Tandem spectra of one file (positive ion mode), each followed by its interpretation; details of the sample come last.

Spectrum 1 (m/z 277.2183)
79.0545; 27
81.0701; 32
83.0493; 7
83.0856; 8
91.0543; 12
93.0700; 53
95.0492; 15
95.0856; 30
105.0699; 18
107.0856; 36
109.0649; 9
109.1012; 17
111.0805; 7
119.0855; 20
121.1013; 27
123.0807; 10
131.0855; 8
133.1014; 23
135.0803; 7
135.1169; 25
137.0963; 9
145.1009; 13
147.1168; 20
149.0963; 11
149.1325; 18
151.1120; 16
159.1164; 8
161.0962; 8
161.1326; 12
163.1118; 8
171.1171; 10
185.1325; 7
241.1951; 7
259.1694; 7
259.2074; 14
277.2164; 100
Neutral losses: H2O to 259.2074. Low-mass fragments fit 163.1118 C11H15O+, 151.1120 C10H15O+, 149.0963 C10H13O+, 137.0963 C9H13O+, 133.1014 C10H13+, 111.0805 C7H11O+, 109.0649 C7H9O+, 95.0856 C7H11+, 93.0700 C7H9+, 83.0856 C6H11+, 83.0493 C5H7O+, 81.0701 C6H9+, 79.0545 C6H7+. Observed at 5.1 min.

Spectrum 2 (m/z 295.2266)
79.0545; 19 C6H7+
81.0338; 6 C5H5O+
81.0701; 30 C6H9+
83.0493; 8 C5H7O+
83.0858; 7 C6H11+
91.0543; 13 C7H7+
93.0700; 32 C7H9+
95.0492; 17 C6H7O+
95.0856; 28 C7H11+
97.0650; 7 C6H9O+
97.1012; 7 C7H13+
99.0805; 18 C6H11O+
105.0700; 12 C8H9+
107.0855; 19 C8H11+
109.0648; 8 C7H9O+
109.1012; 19 C8H13+
111.0804; 6 C7H11O+
119.0857; 13 C9H11+
121.1012; 19
123.0805; 8
123.1170; 7 C9H15+
125.0961; 8
133.1013; 18 C10H13+
135.1168; 12 C10H15+
137.0962; 17 C9H13O+
139.1118; 10 C9H15O+
145.1011; 7 C11H13+
147.1170; 10 C11H15+
149.1327; 7 C11H17+
151.1118; 38 C10H15O+
161.1324; 8 C12H17+
163.1119; 6 C11H15O+
179.1431; 8 C12H19O+
221.1537; 8 C14H21O2+
277.2163; 91 C18H29O2+
295.2269; 100 C18H31O3+ precursor
C18H31O3+; most likely C18H30O3 as [M+H]+. No structure assigned. Observed at 5.2 min.

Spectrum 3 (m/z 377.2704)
81.0700; 57 C6H9+
85.0649; 38 C5H9O+
93.0699; 58 C7H9+
95.0489; 28 C6H7O+
95.0857; 54 C7H11+
99.0441; 45 C5H7O2+
99.0805; 26 C6H11O+
105.0699; 43 C8H9+
107.0856; 100 C8H11+
109.0648; 48 C7H9O+
109.1013; 53 C8H13+
111.0803; 28 C7H11O+
119.0857; 61 C9H11+
121.1012; 56
123.0804; 55
125.0961; 92
127.1118; 47 C8H15O+
131.0856; 36 C10H11+
133.1012; 47 C10H13+
135.0807; 40
135.1168; 33 C10H15+
141.0909; 28 C8H13O2+
145.1011; 44 C11H13+
147.1170; 57 C11H15+
149.0963; 54 C10H13O+
151.1118; 32 C10H15O+
155.1066; 32 C9H15O2+
159.1170; 38 C12H15+
163.1112; 56 C11H15O+
165.1278; 31 C11H17O+
171.1173; 26 C13H15+
173.1327; 30 C13H17+
189.1270; 53 C13H17O+
193.1588; 37 C13H21O+
359.2588; 34 C23H35O3+
377.2687; 40 C23H37O4+ precursor
Tentative composition C23H37O4+. A better scan would help confirm this. Observed at 5.2 min.

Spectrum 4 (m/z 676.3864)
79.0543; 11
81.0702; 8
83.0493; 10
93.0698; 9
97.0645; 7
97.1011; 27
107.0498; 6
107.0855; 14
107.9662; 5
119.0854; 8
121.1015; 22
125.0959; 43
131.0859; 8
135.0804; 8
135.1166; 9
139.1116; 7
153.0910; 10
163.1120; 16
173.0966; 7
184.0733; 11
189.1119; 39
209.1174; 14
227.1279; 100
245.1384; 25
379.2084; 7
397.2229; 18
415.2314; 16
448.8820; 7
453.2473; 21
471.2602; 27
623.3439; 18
Low-mass fragments fit 163.1120 C11H15O+, 139.1116 C9H15O+, 135.1166 C10H15+, 131.0859 C10H11+, 119.0854 C9H11+, 107.0855 C8H11+, 107.0498 C7H7O+, 97.1011 C7H13+, 97.0645 C6H9O+, 93.0698 C7H9+, 83.0493 C5H7O+, 81.0702 C6H9+, 79.0543 C6H7+. Candidate ion formulas, none certain: C40H54NO8+ 0.13. Observed at 5.2 min.

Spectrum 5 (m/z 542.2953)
81.0702; 5 C6H9+
83.0493; 9 C5H7O+
93.0699; 6 C7H9+
95.0856; 7 C7H11+
99.0443; 7 C5H7O2+
101.0598; 7 C5H9O2+
107.0856; 12 C8H11+
109.0647; 6 C7H9O+
109.1012; 5 C8H13+
111.0442; 27 C6H7O2+
119.0855; 9 C9H11+
121.0651; 12 C8H9O+
123.0804; 5
125.0960; 11
129.0548; 12 C6H9O3+
133.1013; 5 C10H13+
137.0962; 24 C9H13O+
143.1069; 5 C8H15O2+
149.0236; 64 C8H5O3+
151.1120; 4 C10H15O+
153.0911; 6 C9H13O2+
165.0911; 47 C10H13O2+
183.1016; 16 C10H15O3+
185.0596; 11 C12H9O2+
203.0703; 71 C12H11O3+
221.0814; 17 C12H13O4+
235.0967; 53 C13H15O4+
253.1067; 5 C13H17O5+
269.1746; 5 C15H25O4+
271.1334; 7 C17H19O3+
289.1435; 100 C17H21O4+
307.1545; 16
417.1908; 24
435.2028; 8
489.2483; 19
507.2577; 11
Tentative composition C25H45NNaO10+. Another ion of the same compound would help confirm this. Observed at 5.2 min.

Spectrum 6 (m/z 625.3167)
79.0542; 2 C6H7+
85.9361; 2
95.0850; 2 C7H11+
97.1009; 5 C7H13+
125.0960; 7
155.1897; 2
178.1943; 2
189.1115; 3 C9H17O4+
193.0818; 3
211.0942; 13 C9H16NaO4+
219.8959; 2
227.1273; 9 C12H19O4+
273.1985; 2
306.0014; 2
437.2156; 19 C21H34NaO8+
625.3184; 100 C30H50NaO12+ precursor
Tentative composition C30H50NaO12+. Observed at 5.2 min.

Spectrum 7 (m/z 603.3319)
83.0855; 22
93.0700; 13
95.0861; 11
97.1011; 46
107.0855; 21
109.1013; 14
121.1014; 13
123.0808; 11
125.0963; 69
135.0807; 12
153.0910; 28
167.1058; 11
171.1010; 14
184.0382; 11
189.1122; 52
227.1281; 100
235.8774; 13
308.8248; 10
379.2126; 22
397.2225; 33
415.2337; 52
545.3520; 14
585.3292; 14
Low-mass fragments fit 109.1013 C8H13+, 107.0855 C8H11+, 97.1011 C7H13+, 95.0861 C7H11+, 93.0700 C7H9+, 83.0855 C6H11+. Observed at 5.2 min.

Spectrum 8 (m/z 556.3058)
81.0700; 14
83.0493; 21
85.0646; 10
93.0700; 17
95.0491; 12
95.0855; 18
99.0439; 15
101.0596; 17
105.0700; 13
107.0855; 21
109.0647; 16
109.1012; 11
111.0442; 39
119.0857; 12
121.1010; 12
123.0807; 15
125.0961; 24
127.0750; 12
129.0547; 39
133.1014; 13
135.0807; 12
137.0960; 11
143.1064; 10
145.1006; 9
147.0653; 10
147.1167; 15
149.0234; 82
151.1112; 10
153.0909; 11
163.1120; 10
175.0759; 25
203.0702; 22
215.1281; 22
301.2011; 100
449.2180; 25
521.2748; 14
Candidate ion formulas, none certain: C35H42NO5+ 0.71. If C35H42NO5+: assigned ions: 301.2011 C16H29O5+, 215.1281 C11H19O4+, 203.0702 C12H11O3+, 175.0759 C11H11O2+, 163.1120 C11H15O+, 153.0909 C9H13O2+, 151.1112 C10H15O+, 149.0234 C8H5O3+, 147.1167 C11H15+, 147.0653 C6H11O4+, 145.1006 C11H13+, 143.1064 C8H15O2+, 137.0960 C9H13O+, 133.1014 C10H13+, 129.0547 C6H9O3+, 127.0750 C7H11O2+, 119.0857 C9H11+, 111.0442 C6H7O2+, 109.1012 C8H13+, 109.0647 C7H9O+, 107.0855 C8H11+, 105.0700 C8H9+, 101.0596 C5H9O2+, 99.0439 C5H7O2+, 95.0855 C7H11+, 95.0491 C6H7O+, 93.0700 C7H9+, 85.0646 C5H9O+, 83.0493 C5H7O+, 81.0700 C6H9+. Observed at 5.3 min.

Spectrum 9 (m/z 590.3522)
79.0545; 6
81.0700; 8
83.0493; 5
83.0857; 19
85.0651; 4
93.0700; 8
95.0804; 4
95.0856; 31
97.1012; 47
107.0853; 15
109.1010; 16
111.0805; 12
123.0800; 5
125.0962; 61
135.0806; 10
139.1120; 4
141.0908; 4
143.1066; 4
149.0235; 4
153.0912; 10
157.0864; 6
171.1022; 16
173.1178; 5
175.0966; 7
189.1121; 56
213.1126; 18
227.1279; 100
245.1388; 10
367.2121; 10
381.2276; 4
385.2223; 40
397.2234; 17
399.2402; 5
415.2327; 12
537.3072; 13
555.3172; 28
Low-mass fragments fit 173.1178 C9H17O3+, 171.1022 C9H15O3+, 157.0864 C8H13O3+, 153.0912 C9H13O2+, 111.0805 C7H11O+, 109.1010 C8H13+, 107.0853 C8H11+, 97.1012 C7H13+, 95.0856 C7H11+, 93.0700 C7H9+, 83.0857 C6H11+, 83.0493 C5H7O+, 81.0700 C6H9+, 79.0545 C6H7+. Candidate ion formulas, none certain: C29H52NO11+ 0.20. Observed at 5.3 min.

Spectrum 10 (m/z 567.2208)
79.0540; 5 C6H7+
81.0702; 3 C6H9+
95.0857; 7 C7H11+
107.0857; 5 C8H11+
125.0590; 3 C7H9O2+
133.1012; 4 C10H13+
135.0799; 4
149.0226; 15 C8H5O3+
221.0805; 12 C12H13O4+
307.1557; 4
347.1473; 4 C17H24NaO6+
493.8185; 3
495.1617; 4 C25H28NaO9+
567.2206; 100 C29H36NaO10+ precursor
Tentative composition C29H36NaO10+. Observed at 5.4 min.

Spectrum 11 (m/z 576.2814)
79.0546; 4
81.0700; 6 C6H9+
83.0856; 6 C6H11+
95.0855; 4 C7H11+
97.1013; 15 C7H13+
99.0440; 4 C5H7O2+
101.0597; 4
107.0857; 8 C8H11+
109.1014; 12 C8H13+
119.0852; 5 C9H11+
123.0806; 6
125.0963; 25
135.0808; 4
149.0234; 100 C8H5O3+
153.0911; 7 C9H13O2+
171.1025; 4
173.1177; 8 C9H17O3+
175.0746; 4
189.1127; 18 C9H17O4+
203.0702; 6 C12H11O3+
221.0822; 5
227.1278; 16 C12H19O4+
233.1902; 4
235.0967; 26 C13H15O4+
245.1396; 5
279.1947; 9 C17H27O3+
289.1443; 13 C17H21O4+
307.1548; 10 C17H23O5+
321.1685; 15
327.0444; 4
369.2273; 11 C20H33O6+
371.2424; 4
399.2377; 12 C21H35O7+
469.1913; 4
523.3237; 6
541.3381; 9
C30H42NO10+; most likely C30H38O10 as [M+NH4]+. No structure assigned. A better scan would help confirm this. Observed at 5.4 min.

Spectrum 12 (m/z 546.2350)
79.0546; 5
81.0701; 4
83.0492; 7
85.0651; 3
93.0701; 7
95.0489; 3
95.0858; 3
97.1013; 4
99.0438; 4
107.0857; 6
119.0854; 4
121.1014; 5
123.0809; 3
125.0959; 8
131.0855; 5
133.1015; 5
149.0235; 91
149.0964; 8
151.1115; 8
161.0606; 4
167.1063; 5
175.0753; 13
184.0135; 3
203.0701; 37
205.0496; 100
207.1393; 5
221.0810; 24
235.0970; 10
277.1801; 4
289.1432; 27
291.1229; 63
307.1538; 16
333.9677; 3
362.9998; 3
Low-mass fragments fit 151.1115 C10H15O+, 149.0964 C10H13O+, 107.0857 C8H11+, 93.0701 C7H9+, 83.0492 C5H7O+. Candidate ion formulas, none certain: C28H36NO10+ 0.36. Observed at 5.4 min.

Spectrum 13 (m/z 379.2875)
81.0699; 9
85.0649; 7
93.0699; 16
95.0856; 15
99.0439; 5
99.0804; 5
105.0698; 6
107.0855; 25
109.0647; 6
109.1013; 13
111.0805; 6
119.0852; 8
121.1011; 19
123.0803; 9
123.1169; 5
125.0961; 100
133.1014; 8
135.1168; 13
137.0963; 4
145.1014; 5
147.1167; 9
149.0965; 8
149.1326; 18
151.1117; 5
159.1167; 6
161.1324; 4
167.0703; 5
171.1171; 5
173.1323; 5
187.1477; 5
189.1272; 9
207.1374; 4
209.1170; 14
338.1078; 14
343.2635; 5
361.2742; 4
Candidate ion formulas, none certain: C20H43O4S+ 0.89. The first would be C20H42O4S as [M+H]+. If C20H43O4S+: main product ions: 187.1477 C14H19+, 173.1323 C13H17+, 161.1324 C12H17+, 159.1167 C12H15+, 151.1117 C10H15O+, 149.1326 C11H17+, 149.0965 C10H13O+, 147.1167 C11H15+, 145.1014 C11H13+, 137.0963 C9H13O+, 135.1168 C10H15+, 133.1014 C10H13+, 123.1169 C9H15+, 119.0852 C9H11+, 111.0805 C7H11O+, 109.1013 C8H13+, 109.0647 C7H9O+, 107.0855 C8H11+, 105.0698 C8H9+, 99.0804 C6H11O+, 99.0439 C5H7O2+, 95.0856 C7H11+, 93.0699 C7H9+, 85.0649 C5H9O+, 81.0699 C6H9+. Observed at 5.4 min.

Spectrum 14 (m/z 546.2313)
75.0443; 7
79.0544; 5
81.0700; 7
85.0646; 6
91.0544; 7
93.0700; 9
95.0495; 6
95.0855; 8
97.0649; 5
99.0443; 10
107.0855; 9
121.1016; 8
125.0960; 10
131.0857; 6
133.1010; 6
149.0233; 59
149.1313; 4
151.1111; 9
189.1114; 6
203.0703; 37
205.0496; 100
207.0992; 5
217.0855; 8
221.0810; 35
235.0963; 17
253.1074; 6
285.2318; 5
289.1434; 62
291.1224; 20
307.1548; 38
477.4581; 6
Low-mass fragments fit 133.1010 C10H13+, 131.0857 C10H11+, 107.0855 C8H11+, 99.0443 C5H7O2+, 95.0855 C7H11+, 95.0495 C6H7O+, 93.0700 C7H9+, 91.0544 C7H7+, 85.0646 C5H9O+, 81.0700 C6H9+, 75.0443 C3H7O2+. Candidate ion formulas, none certain: C21H41NO13P+ 0.39; C26H37NNaO10+ 0.16; C32H36NO5S+ 0.12. Observed at 5.5 min.

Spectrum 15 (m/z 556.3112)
83.0493; 7 C5H7O+
101.0598; 17 C5H9O2+
107.0855; 4
109.1011; 4
111.0441; 33 C6H7O2+
119.0856; 3
121.0650; 5 C8H9O+
125.0958; 4
129.0546; 23 C6H9O3+
137.0963; 11 C9H13O+
147.0652; 10 C6H11O4+
149.0234; 72 C8H5O3+
151.1120; 3
165.0911; 20 C10H13O2+
167.0340; 16 C8H7O4+
179.1068; 8 C11H15O2+
183.1020; 6 C10H15O3+
197.1169; 3
203.0703; 29 C12H11O3+
211.1321; 3
215.1278; 14 C11H19O4+
217.0861; 15 C13H13O3+
221.0813; 11 C12H13O4+
235.0966; 100 C13H15O4+
253.1071; 18 C13H17O5+
269.1733; 4
289.1437; 51 C17H21O4+
301.2015; 5 C16H29O5+
303.1591; 5 C18H23O4+
307.1539; 13 C17H23O5+
321.1700; 28 C18H25O5+
381.1565; 4
417.1906; 6
449.2172; 71
503.2646; 9 C28H39O8+
521.2748; 19 C28H41O9+
C28H46NO10+; most likely C28H42O10 as [M+NH4]+. No structure assigned. Observed at 5.5 min.

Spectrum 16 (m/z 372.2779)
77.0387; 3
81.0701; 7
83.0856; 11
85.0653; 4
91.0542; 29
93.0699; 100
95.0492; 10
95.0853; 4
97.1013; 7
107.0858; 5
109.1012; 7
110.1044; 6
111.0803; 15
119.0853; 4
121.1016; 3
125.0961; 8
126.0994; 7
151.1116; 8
Low-mass fragments fit 151.1116 C10H15O+, 111.0803 C7H11O+, 109.1012 C8H13+, 97.1013 C7H13+, 95.0492 C6H7O+, 93.0699 C7H9+, 91.0542 C7H7+, 83.0856 C6H11+, 81.0701 C6H9+. Possible markers: 91.0542 (benzyl or tropylium). Observed at 5.5 min.

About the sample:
Organism listed for the study: Homo sapiens
Instrument: Q Exactive
Preparation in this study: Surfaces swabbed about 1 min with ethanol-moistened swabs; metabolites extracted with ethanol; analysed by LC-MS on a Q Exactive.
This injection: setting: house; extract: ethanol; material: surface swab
Dataset: Homechem LCMS data
Accession: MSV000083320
